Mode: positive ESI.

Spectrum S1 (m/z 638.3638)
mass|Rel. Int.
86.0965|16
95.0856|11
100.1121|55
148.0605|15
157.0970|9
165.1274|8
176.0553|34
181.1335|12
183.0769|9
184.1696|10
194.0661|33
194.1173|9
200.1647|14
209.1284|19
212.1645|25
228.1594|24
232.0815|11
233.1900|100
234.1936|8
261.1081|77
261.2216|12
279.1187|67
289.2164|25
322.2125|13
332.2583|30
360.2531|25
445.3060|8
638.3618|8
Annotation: Small ions: 165.1274 C11H17O+, 157.0970 C7H13N2O2+, 100.1121 C6H14N+, 95.0856 C7H11+, 86.0965 C5H12N+. tR 5.5 min.

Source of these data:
Species: Alternaria
Mass spectrometer: Q Exactive
Extract: ethyl acetate
Method: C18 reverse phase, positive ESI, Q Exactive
Material: fungal culture extract
Time: 3 weeks
Title: Chemical and Genetic Fungal Diversity
